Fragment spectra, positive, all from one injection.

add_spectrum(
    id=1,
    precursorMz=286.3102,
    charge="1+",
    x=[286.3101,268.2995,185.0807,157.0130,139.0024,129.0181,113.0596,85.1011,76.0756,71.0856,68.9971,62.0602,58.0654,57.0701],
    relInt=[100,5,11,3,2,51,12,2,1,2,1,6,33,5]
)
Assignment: Ion formula probably C18H40NO+. Elutes at 416 s.

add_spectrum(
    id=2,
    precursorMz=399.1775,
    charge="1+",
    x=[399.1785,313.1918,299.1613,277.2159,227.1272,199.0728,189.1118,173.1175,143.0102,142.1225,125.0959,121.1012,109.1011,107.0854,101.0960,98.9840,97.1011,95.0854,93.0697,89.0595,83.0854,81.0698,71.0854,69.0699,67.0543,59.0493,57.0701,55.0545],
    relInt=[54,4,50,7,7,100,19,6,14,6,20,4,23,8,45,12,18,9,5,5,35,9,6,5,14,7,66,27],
    assignment=["precursor","","C14H28KO4+","","C12H19O4+","C8H16KO3+","C9H17O4+","C9H17O3+","C4H8KO3+","","C8H13O+","C9H13+","C8H13+","C8H11+","C6H13O+","C2H4KO2+","C7H13+","C7H11+","C7H9+","C4H9O2+","C6H11+","C6H9+","C5H11+","C5H9+","C5H7+","C3H7O+","C4H9+","C4H7+"]
)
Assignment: Tentatively Tributyl citrate, CCCCOC(=O)CC(O)(CC(=O)OCCCC)C(=O)OCCCC (C18H32O7, [M+K]+). Another ion of the same compound would help confirm this. Elutes at 418 s.

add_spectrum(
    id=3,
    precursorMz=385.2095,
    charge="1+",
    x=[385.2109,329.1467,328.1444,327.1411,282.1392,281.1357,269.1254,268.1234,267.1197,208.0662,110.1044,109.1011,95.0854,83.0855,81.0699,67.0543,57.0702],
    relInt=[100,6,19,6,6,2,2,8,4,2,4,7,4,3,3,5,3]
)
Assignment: Small ions: 109.1011 C8H13+, 95.0854 C7H11+, 83.0855 C6H11+, 81.0699 C6H9+, 67.0543 C5H7+, 57.0702 C4H9+. Elutes at 420 s.

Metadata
Source given for the study: built environment
Instrument: Q Exactive
Sample: setting: research building; surface location: garbage_can; method: C18 positive ESI Q Exactive Plus; extract: 50% ethanol; material: metal surface swab
Title: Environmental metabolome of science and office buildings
Tags: built environment
